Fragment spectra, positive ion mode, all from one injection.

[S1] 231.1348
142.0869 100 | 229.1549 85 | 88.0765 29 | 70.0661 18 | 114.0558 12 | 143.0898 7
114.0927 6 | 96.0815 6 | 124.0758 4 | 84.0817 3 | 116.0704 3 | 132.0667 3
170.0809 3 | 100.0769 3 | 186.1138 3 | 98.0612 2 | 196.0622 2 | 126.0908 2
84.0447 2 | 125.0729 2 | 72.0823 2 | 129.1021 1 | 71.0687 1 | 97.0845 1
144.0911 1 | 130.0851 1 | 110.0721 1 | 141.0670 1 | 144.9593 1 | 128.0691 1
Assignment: Small ions: 114.0927 C6H12NO+, 114.0558 C5H8NO2+, 96.0815 C6H10N+, 88.0765 C4H10NO+, 70.0661 C4H8N+. Commonly read as 70.0661 (proline immonium), though other structures fit. Formula: undetermined. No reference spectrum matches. tR 20 s.

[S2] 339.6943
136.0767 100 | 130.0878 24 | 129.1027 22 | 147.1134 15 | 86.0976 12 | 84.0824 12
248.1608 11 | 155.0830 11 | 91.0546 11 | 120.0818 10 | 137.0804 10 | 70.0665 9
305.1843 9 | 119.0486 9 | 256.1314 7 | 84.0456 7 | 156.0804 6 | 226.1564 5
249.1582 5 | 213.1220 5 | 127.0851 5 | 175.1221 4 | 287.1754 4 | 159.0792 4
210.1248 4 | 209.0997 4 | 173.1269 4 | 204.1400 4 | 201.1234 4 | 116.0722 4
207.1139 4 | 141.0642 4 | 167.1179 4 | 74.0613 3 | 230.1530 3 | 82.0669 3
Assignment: Small ions: 136.0767 C8H10NO+, 130.0878 C6H12NO2+, 120.0818 C8H10N+, 91.0546 C7H7+, 86.0976 C5H12N+, 84.0456 C4H6NO+. Commonly read as 136.0767 (tyrosine immonium), though other structures fit. Formula: undetermined. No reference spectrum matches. tR 151 s.

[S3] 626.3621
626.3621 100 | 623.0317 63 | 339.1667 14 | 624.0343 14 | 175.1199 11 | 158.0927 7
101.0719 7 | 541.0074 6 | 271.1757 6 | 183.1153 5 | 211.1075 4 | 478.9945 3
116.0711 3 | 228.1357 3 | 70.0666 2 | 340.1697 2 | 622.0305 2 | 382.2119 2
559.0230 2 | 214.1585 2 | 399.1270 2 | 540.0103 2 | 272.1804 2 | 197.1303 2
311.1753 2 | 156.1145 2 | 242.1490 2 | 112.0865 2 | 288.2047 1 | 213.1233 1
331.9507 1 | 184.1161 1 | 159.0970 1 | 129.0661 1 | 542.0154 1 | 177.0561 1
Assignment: Small ions: 158.0927 C6H12N3O2+, 101.0719 C4H9N2O+. Formula: undetermined. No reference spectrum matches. tR 181 s.

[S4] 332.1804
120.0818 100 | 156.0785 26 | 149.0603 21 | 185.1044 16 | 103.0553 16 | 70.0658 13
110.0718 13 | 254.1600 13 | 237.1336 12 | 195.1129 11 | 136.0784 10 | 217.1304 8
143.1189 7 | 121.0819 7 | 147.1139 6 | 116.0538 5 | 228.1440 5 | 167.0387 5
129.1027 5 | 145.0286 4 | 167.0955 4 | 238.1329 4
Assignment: Small ions: 143.1189 C7H15N2O+, 120.0818 C8H10N+, 103.0553 C8H7+, 70.0658 C4H8N+. Commonly read as 120.0818 (phenylalanine immonium), though other structures fit. Formula: undetermined. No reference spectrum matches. tR 202 s.

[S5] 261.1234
159.0916 100 "C10H11N2+" | 146.0608 80 "C9H8NO+" | 188.0727 63 | 132.0808 31 "C9H10N+" | 130.0661 30 "C9H8N+" | 170.0604 17 "C11H8NO+ loss of C3H9NO2"
142.0662 14 "C10H8N+" | 189.0748 12 | 144.0817 12 "C10H10N+" | 147.0653 12 | 160.0958 10 | 118.0652 10 "C8H8N+"
143.0733 10 | 160.0791 8 | 215.1184 6 "C13H15N2O+ loss of CH2O2" | 171.0688 6 | 161.0984 5 | 133.0856 5
188.0416 4 | 109.1014 4 "C8H13+"
Assignment: [M+H]+ of C14H16N2O3; a weak lead is 3-(1H-indol-3-yl)-2-(propanoylamino)propanoic acid, CCC(=O)NC(Cc1c[nH]c2ccccc12)C(=O)O or something close to it. The candidate was generated in silico. tR 225 s.
Candidates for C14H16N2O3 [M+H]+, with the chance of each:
3-(1H-indol-3-yl)-2-(propanoylamino)propanoic acid, CCC(=O)NC(Cc1c[nH]c2ccccc12)C(=O)O (in silico): 83%
other: 17%

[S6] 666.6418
264.2694 100 "C18H34N+" | 650.6436 29 | 282.2789 25 "C18H36NO+" | 311.2954 22 "C20H39O2+" | 252.2708 21 "C17H34N+" | 265.2722 18
651.6534 14 | 283.2861 12 | 630.6196 10 "C42H80NO2+ loss of 2 H2O" | 312.2984 9 | 318.3035 9 "C18H40NO3+" | 292.3027 9 "C20H38N+"
368.3815 8 | 632.6382 8 | 310.3130 7 "C20H40NO+" | 629.3721 7 | 631.6201 7 | 666.6426 7 "C42H84NO4+ (precursor)"
309.2758 7 | 359.0272 6 | 280.3051 6 | 300.2967 5 | 499.3703 5 | 266.2793 5
618.6259 5 | 663.4698 5 | 383.1410 5
Assignment: C42H84NO4+; most likely C42H83NO4 as [M+H]+. No structure assigned. Class: Sphingolipids. tR 635 s.

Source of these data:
Organism: Acinonyx jubatus
Mass spectrometer: maXis
Extract: 50% methanol
Treatment: beef-only diet
Method: C18 UHPLC, maXis Q-TOF, positive mode
Material: feces
Data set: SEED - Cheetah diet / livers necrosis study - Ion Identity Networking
